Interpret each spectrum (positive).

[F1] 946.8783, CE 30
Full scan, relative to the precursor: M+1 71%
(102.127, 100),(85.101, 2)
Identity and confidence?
Tentative composition C60H116NO6+. Estimated probability 0.83. Elutes at 1548 s.

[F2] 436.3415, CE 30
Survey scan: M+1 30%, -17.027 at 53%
(287.302, 5),(167.034, 18) C8H7O4+,(149.939, 4),(149.023, 100) C8H5O3+,(92.012, 11),(92.006, 8),(71.085, 14) C5H11+,(57.070, 10) C4H9+
Best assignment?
Likely formula C26H42O4 ([M+NH4]+, ion C26H46NO4+). Likely class: Benzene and substituted derivatives. Estimated probability 0.91. Elutes at 1547 s.
Ranked candidates for C26H42O4 [M+NH4]+: Dinonyl phthalate, CCCCCCCCCOC(=O)c1ccccc1C(=O)OCCCCCCCCC 0.11; Octyl decyl phthalate, CCCCCCCCCCOC(=O)c1ccccc1C(=O)OCCCCCCCC 0.05; 1-O-heptyl 2-O-undecyl benzene-1,2-dicarboxylate, CCCCCCCCCCCOC(=O)c1ccccc1C(=O)OCCCCCCC 0.04; bis(2-ethylheptyl) benzene-1,2-dicarboxylate, CCCCCC(CC)COC(=O)c1ccccc1C(=O)OCC(CC)CCCCC 0.03; not listed 0.77

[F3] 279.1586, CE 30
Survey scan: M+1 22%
(167.033, 4),(149.023, 100) C8H5O3+ (loss of C8H18O),(71.085, 5) C5H11+,(57.070, 4) C4H9+
Identity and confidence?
[M+H]+ of C16H22O4; best candidate, uncertain: MEHP, CCCCC(CC)COC(=O)c1ccccc1C(=O)O. Estimated probability 0.66. Elutes at 1542 s.
Ranked candidates for C16H22O4 [M+H]+: MEHP, CCCCC(CC)COC(=O)c1ccccc1C(=O)O 0.66; Octyl hydrogen phthalate, CCCCCCCCOC(=O)c1ccccc1C(=O)O 0.04; not listed 0.30

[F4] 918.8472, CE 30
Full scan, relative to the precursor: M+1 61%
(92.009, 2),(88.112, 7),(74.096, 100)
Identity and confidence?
Tentative composition C58H112NO6+. Estimated probability 0.76. Elutes at 1549 s.

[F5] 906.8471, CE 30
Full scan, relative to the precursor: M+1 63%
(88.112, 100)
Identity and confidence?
Tentative composition C57H112NO6+. This scan alone may not settle the call. Estimated probability 0.82. Elutes at 1554 s.

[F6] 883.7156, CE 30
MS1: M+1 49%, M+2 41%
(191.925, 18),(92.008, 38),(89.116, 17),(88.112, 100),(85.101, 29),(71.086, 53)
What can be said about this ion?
Ion formula C54H100KO6+; adduct and structure open. Another ion of the same compound would help confirm this. Some main peaks are unassigned, so the spectrum may be mixed. Elutes at 1554 s.

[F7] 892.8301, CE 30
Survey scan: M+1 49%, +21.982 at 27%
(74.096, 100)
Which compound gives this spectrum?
Tentative composition C56H110NO6+. Estimated probability 0.84. Elutes at 1551 s.

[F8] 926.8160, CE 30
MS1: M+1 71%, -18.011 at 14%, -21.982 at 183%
(653.545, 31) C41H74NaO4+,(627.536, 55),(603.529, 62) C37H72NaO4+,(577.515, 32) C35H70NaO4+,(339.289, 42) C21H39O3+,(135.116, 55) C10H15+,(121.101, 67) C9H13+,(109.101, 58) C8H13+,(107.085, 42) C8H11+,(95.085, 100) C7H11+,(93.070, 36) C7H9+,(92.008, 40),(91.054, 31) C7H7+,(88.112, 52) C5H14N+,(83.085, 55) C6H11+,(81.070, 78) C6H9+,(69.070, 49) C5H9+,(67.054, 60) C5H7+
Best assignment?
Tentative composition C57H109NNaO6+. Another ion of the same compound would help confirm this. Estimated probability 0.78. Elutes at 1547 s.

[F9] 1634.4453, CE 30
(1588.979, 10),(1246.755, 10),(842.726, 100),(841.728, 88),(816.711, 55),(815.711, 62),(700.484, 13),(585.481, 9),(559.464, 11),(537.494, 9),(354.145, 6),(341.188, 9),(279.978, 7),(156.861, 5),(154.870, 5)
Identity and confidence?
Tentative composition C104H193O12+. Another ion of the same compound would help confirm this. Some main peaks are unassigned, so the spectrum may be mixed. Elutes at 1555 s.

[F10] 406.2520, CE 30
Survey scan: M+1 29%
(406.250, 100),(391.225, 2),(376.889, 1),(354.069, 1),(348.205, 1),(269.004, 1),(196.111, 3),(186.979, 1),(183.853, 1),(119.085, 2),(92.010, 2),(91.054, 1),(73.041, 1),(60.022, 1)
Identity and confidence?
Ion formula C30H32N+; adduct and structure open. This scan alone may not settle the call. Elutes at 1542 s.

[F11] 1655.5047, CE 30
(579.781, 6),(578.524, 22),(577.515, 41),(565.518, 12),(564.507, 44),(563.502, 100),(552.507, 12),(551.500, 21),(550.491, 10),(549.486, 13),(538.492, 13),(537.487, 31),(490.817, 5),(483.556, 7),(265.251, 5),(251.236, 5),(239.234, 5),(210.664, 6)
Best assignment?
Tentative composition C104H200NO12+. Another ion of the same compound would help confirm this. Some main peaks are unassigned, so the spectrum may be mixed. Elutes at 1552 s.

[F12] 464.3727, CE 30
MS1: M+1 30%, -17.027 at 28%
(74.096, 100) C4H12N+
What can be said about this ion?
Tentative composition C28H50NO4+. Estimated probability 0.78. Elutes at 1545 s.

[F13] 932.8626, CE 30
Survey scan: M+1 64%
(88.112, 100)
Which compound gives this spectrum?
Tentative composition C59H114NO6+. Estimated probability 0.83. Elutes at 1550 s.

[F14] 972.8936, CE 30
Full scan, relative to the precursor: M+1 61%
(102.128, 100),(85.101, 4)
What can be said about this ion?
Tentative composition C62H118NO6+. Estimated probability 0.83. Elutes at 1544 s.

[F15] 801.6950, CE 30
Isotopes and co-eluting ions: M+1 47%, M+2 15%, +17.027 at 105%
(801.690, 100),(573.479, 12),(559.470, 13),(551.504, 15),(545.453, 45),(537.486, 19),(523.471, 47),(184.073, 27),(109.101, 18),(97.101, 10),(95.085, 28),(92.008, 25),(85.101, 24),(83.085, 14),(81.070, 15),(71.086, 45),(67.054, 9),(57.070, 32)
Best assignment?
By mass alone: 109.101 C8H13+, 97.101 C7H13+, 95.085 C7H11+, 85.101 C6H13+, 83.085 C6H11+, 81.070 C6H9+, 71.086 C5H11+, 67.054 C5H7+, 57.070 C4H9+. No formula scored well. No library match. Elutes at 1541 s.

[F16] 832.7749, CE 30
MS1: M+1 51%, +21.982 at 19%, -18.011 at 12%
(575.503, 30) C37H67O4+,(563.503, 100) C36H67O4+,(561.486, 42) C36H65O4+,(549.487, 53) C35H65O4+,(547.470, 22) C35H63O4+,(535.474, 36),(135.117, 37) C10H15+,(123.117, 25) C9H15+,(121.101, 31) C9H13+,(111.117, 21) C8H15+,(109.101, 45) C8H13+,(97.101, 41) C7H13+,(95.085, 70) C7H11+,(83.085, 57) C6H11+,(81.070, 63) C6H9+,(71.086, 34) C5H11+,(69.070, 59) C5H9+,(67.054, 31) C5H7+
What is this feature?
Likely formula C53H98O5 ([M+NH4]+, ion C53H102NO5+). Estimated probability 0.88. Elutes at 1547 s.

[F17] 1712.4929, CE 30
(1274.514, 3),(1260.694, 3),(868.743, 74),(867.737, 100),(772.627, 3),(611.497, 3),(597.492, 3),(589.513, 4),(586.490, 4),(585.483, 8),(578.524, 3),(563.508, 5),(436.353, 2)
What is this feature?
Tentative composition C108H200NaO12+. Another ion of the same compound would help confirm this. Some main peaks are unassigned, so the spectrum may be mixed. Elutes at 1548 s.

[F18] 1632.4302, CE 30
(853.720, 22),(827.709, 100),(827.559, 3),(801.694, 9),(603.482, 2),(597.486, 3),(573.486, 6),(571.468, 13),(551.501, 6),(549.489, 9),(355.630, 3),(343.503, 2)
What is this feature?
Ion formula C102H192NaO12+; adduct and structure open. Another ion of the same compound would help confirm this. Some main peaks are unassigned, so the spectrum may be mixed. Elutes at 1537 s.

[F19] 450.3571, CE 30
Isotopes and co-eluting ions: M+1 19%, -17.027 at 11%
(155.071, 4),(149.024, 11) C8H5O3+,(92.011, 4),(60.081, 100) C3H10N+
What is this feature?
Ion formula C27H48NO4+; adduct and structure open. This scan alone may not settle the call. Estimated probability 0.95. Elutes at 1546 s.

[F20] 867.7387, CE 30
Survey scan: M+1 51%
(867.738, 100) C54H100NaO6+ (precursor),(613.511, 9),(611.499, 13) C38H68NaO4+,(599.499, 10) C37H68NaO4+,(591.535, 9) C38H71O4+,(589.519, 8) C38H69O4+,(585.483, 21) C36H66NaO4+,(577.517, 8) C37H69O4+,(563.503, 12) C36H67O4+,(109.101, 11) C8H13+,(97.101, 11) C7H13+,(95.085, 24) C7H11+,(92.007, 8),(83.085, 12) C6H11+,(81.070, 18) C6H9+,(71.085, 11) C5H11+,(69.070, 16) C5H9+,(67.054, 8) C5H7+
Identity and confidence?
Tentative composition C54H100NaO6+. Elutes at 1551 s.

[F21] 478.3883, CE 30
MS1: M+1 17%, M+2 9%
(88.112, 100) C5H14N+
Annotation?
Tentative composition C29H52NO4+. This scan alone may not settle the call. Estimated probability 0.90. Elutes at 1551 s.

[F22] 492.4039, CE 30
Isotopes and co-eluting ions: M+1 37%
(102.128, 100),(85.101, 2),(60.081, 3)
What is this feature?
Tentative composition C30H54NO4+. Estimated probability 0.81. Elutes at 1546 s.

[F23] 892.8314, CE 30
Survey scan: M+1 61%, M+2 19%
(88.112, 100) C5H14N+
Identity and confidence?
Tentative composition C56H110NO6+. Estimated probability 0.81. Elutes at 1539 s.

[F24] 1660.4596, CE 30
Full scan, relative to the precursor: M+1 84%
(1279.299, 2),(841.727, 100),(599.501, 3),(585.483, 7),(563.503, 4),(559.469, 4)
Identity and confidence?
Ion formula C104H196NaO12+; adduct and structure open. Another ion of the same compound would help confirm this. Some main peaks are unassigned, so the spectrum may be mixed. Elutes at 1552 s.

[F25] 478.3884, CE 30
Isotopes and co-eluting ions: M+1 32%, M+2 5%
(88.112, 100) C5H14N+
What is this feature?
Ion formula C29H52NO4+; adduct and structure open. This scan alone may not settle the call. Estimated probability 0.90. Elutes at 1544 s.

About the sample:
Organism or sample type: Mus musculus
Instrument: Thermo Q Exactive Orbitrap
Dose: 100 uM
Strain: 3T3-L1
Treatment: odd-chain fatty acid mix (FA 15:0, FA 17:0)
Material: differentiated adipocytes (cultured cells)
Time: 96 h
Genotype: wild type
Project: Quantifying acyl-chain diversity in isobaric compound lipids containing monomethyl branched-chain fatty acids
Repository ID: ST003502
